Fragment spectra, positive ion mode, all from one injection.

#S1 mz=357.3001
115.0389 999 C5H7O3+
316.8570 469
267.9669 127
287.0075 125
326.8518 112
105.0333 79 C7H5O+
117.0702 65 C9H9+
91.0545 51 C7H7+
227.9239 48
285.0083 43
ID: Tentative composition C21H41O4+. Class: Fatty Acyls. Observed at 16.6 min.

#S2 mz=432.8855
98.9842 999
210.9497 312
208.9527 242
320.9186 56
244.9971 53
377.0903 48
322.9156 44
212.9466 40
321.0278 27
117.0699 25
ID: Likely inorganic or metal-containing ion. Observed at 16.8 min.

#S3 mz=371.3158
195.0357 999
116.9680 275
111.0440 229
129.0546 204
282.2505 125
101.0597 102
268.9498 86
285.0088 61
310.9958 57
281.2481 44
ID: The ion is C22H43O4+. Much of the strong signal is not assigned to this ion. Observed at 16.8 min.

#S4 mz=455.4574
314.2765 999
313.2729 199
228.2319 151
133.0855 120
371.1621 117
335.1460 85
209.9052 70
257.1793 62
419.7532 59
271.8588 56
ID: Tentative composition C28H59N2O2+. A better scan would help confirm this. Much of the strong signal is not assigned to this ion. Observed at 16.9 min.

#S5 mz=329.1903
105.0699 999 C8H9+
209.0957 645 C15H13O+
131.0855 615 C10H11+
98.9842 464
268.2639 92
187.1118 64 C13H15O+
105.0339 60 C7H5O+
207.1171 60 C16H15+
91.0542 54 C7H7+
174.9919 52
ID: C24H25O+; most likely C24H24O as [M+H]+. No structure assigned. Observed at 17.0 min.
Ranked candidates for C24H24O [M+H]+: 0.15 CC(CC(CC(=O)c1ccccc1)c1ccccc1)c1ccccc1 (in silico); 0.85 not listed

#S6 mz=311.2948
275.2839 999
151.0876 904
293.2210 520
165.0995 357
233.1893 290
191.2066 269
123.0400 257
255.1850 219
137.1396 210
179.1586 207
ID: Tentative composition C20H39O2+. Much of the strong signal is not assigned to this ion. Observed at 17.2 min.

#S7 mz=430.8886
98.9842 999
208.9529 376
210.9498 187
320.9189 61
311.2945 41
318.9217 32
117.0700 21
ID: Likely inorganic or metal-containing ion. Observed at 17.3 min.

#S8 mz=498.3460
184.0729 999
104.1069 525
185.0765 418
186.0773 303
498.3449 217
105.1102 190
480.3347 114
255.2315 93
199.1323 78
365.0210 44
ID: Precursor loses H2O to 480.3347. Fragments with one fitting formula: 104.1069 C5H14NO+. Observed at 17.5 min.

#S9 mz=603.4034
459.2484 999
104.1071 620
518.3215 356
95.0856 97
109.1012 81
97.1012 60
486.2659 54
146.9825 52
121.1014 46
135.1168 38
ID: Fragments with one fitting formula: 109.1012 C8H13+, 104.1071 C5H14NO+, 97.1012 C7H13+, 95.0856 C7H11+. Observed at 17.5 min.

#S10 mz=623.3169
623.3159 999 precursor
283.0186 900 C6H13NaO9P+
443.2527 775 C21H41NaO6P+
341.3048 666 C21H41O3+
265.0081 421 C6H11NaO8P+
461.2637 283 C21H43NaO7P+
203.0523 144 C6H12NaO6+
176.9921 128 C3H7NaO5P+
605.3059 107 C27H51NaO11P+ (H2O lost)
357.0562 98
ID: A weak lead: LPI 18:0, C27H53O12P, [M+Na]+. Observed at 17.6 min.

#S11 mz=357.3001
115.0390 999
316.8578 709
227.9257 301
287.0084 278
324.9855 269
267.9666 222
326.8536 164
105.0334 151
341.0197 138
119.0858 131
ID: C21H41O4+; most likely C21H40O4 as [M+H]+. No structure assigned. Much of the strong signal is not assigned to this ion. Observed at 17.6 min.

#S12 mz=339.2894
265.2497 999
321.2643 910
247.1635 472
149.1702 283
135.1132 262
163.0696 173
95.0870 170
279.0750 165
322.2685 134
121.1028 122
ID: The ion is C21H39O3+. A better scan would help confirm this. Much of the strong signal is not assigned to this ion. Observed at 17.9 min.

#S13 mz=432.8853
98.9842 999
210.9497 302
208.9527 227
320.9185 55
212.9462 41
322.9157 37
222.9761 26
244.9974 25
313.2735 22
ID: Likely inorganic or metal-containing ion. Observed at 17.9 min.

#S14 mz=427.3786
111.0440 999 C6H7O2+
101.0596 666 C5H9O2+
129.0545 423 C6H9O3+
115.0389 143 C5H7O3+
95.0855 130 C7H11+
109.1013 100 C8H13+
367.0898 87
105.0334 81 C7H5O+
329.1720 59
313.2704 46
ID: C26H51O4+; most likely C26H50O4 as [M+H]+. No structure assigned. Observed at 18.0 min.
Ranked candidates for C26H50O4 [M+H]+: 0.21 bis(8-methylnonyl) hexanedioate, CC(C)CCCCCCCOC(=O)CCCCC(=O)OCCCCCCCC(C)C; 0.08 didecyl hexanedioate, CCCCCCCCCCOC(=O)CCCCC(=O)OCCCCCCCCCC; 0.03 bis(5-methyl-2-propan-2-ylhexyl) hexanedioate, CC(C)CCC(COC(=O)CCCCC(=O)OCC(CCC(C)C)C(C)C)C(C)C; 0.68 not listed

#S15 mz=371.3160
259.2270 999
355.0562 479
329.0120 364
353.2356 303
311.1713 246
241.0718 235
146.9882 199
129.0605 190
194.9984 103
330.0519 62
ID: Tentative composition C22H43O4+. A better scan would help confirm this. Observed at 18.0 min.

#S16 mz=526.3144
106.0499 999 C3H8NO3+
184.0730 846 C5H15NO4P+
104.1070 782 C5H14NO+
341.3050 772 C21H41O3+
133.0860 548 C6H13O3+
185.0766 225
186.0772 157
155.0107 145 C3H8O5P+
354.2996 95 C21H40NO3+
415.2210 84
ID: Likely the lipid LPS 18:0 (C24H48NO9P, [M+H]+). Observed at 18.1 min.

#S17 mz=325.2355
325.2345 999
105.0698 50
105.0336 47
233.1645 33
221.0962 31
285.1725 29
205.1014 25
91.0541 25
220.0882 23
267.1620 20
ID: Fragments with one fitting formula: 105.0698 C8H9+, 91.0541 C7H7+. Observed at 18.3 min.

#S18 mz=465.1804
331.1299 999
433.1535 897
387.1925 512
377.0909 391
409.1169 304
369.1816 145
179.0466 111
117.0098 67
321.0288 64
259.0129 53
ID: Tentative formulas, best first: C20H35O8P2+ (score 0.51, explains 95%). The first would be C20H34O8P2 as [M+H]+. If C20H35O8P2+: fragment formulas: 433.1535 C19H31O7P2+, 409.1169 C16H27O8P2+, 377.0909 C15H23O7P2+, 369.1816 C19H30O5P+, 321.0288 C11H15O7P2+, 259.0129 C6H13O7P2+, 179.0466 C6H12O4P+. Precursor loses CH4O to 433.1535, C4H8 to 409.1169. Observed at 18.3 min.

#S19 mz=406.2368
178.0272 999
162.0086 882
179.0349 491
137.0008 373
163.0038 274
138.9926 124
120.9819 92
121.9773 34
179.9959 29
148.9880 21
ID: Tentative formulas, best first: C18H36N3O5S+ (score 0.17, explains 100%). Observed at 18.3 min.

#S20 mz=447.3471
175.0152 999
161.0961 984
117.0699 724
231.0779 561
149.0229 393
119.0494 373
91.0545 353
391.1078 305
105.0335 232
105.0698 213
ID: Fragments with one fitting formula: 117.0699 C9H9+, 105.0698 C8H9+, 91.0545 C7H7+. Observed at 18.4 min.

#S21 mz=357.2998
115.0390 999 C5H7O3+
316.8582 661
117.0699 640 C9H9+
237.1271 314
267.9679 226
287.0071 223
133.0647 213 C9H9O+
326.8524 169
105.0337 169 C7H5O+
296.2938 161
ID: Tentative composition C21H41O4+. A better scan would help confirm this. Observed at 18.6 min.

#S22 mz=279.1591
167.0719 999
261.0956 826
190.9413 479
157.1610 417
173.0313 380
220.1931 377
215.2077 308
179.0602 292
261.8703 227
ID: The ion is C16H23O4+. A better scan would help confirm this. Observed at 18.6 min.

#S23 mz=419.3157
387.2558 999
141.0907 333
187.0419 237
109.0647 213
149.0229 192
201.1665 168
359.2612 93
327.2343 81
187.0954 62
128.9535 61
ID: Tentative composition C26H43O4+. This spectrum alone may not be enough to confirm it. Much of the strong signal is not assigned to this ion. Observed at 18.6 min.

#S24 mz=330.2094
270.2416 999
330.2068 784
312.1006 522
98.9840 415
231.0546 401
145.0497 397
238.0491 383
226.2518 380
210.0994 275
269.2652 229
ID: No annotation. Observed at 18.7 min.

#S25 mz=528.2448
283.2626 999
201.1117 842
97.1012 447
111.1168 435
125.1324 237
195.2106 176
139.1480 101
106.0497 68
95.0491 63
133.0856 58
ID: Tentative formulas, best first: C25H38NO11+ (score 0.76, explains 89%). The first would be C25H34O11 as [M+NH4]+. If C25H38NO11+: fragment formulas: 201.1117 C10H17O4+, 195.2106 C14H27+, 139.1480 C10H19+, 133.0856 C6H13O3+, 125.1324 C9H17+, 111.1168 C8H15+, 97.1012 C7H13+, 95.0491 C6H7O+. Observed at 18.7 min.

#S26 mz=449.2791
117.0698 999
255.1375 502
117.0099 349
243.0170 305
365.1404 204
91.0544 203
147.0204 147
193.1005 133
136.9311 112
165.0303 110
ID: Fragments with one fitting formula: 117.0698 C9H9+, 91.0544 C7H7+. Observed at 18.8 min.

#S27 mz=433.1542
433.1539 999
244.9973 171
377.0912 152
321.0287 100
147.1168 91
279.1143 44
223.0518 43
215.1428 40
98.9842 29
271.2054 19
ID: Precursor loses C4H8 to 377.0912. Fragments with one fitting formula: 147.1168 C11H15+. Observed at 19.0 min.

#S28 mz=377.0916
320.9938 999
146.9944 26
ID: Probably not a sample metabolite as such: calcium adduct ion, CaC17H21O7+. A better scan would help confirm this. Observed at 19.0 min.

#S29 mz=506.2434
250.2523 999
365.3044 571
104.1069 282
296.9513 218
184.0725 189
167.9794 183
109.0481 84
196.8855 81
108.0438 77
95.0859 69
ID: Fragments with one fitting formula: 104.1069 C5H14NO+, 95.0859 C7H11+. Observed at 19.0 min.

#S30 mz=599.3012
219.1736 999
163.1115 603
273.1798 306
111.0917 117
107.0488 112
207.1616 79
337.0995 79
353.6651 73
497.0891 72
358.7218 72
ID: Tentative formulas, best first: C25H47N2O14+ (score 0.08, explains 73%). Fragments with one fitting formula: 111.0917 C6H11N2+. Observed at 19.1 min.

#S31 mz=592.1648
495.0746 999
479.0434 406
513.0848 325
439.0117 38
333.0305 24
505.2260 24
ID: Tentative formulas, best first: C25H31NNaO14+ (score 0.13, explains 89%). Observed at 19.2 min.

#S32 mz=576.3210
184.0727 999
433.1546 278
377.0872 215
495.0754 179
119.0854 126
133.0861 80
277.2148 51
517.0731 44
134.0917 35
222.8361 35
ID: Fragments with one fitting formula: 133.0861 C6H13O3+, 119.0854 C9H11+. Observed at 19.3 min.

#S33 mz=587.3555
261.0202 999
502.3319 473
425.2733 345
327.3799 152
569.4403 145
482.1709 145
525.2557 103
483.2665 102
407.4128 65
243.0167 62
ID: Tentative composition C32H52NaO8+. A better scan would help confirm this. Observed at 19.5 min.

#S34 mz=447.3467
117.0697 999 C9H9+
149.0229 503 C8H5O3+
105.0335 298 C7H5O+
205.1002 244 C16H13+
447.3459 195 precursor
361.0249 189
91.0541 185 C7H7+
309.1636 169
105.0699 156 C8H9+
133.0862 131
ID: C28H47O4+; most likely C28H46O4 as [M+H]+. No structure assigned. Observed at 19.5 min.

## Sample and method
Source: Homo sapiens
Instrument: LTQ Orbitrap Velos
Preparation in this study: MPLEx chloroform/methanol extraction of cell monolayers; lipid (organic) phase analysed by LC-MS/MS on an LTQ Orbitrap Velos, positive mode, C18 (HSST3) column.
Method: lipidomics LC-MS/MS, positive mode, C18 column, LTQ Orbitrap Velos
Extract: MPLEx chloroform/methanol, organic phase (lipids)
Treatment: pandemic H1N1 influenza virus (Cal04)
Strain: Calu-3
Time: 36 h
Material: cultured lung cells, lipid extract
Dataset: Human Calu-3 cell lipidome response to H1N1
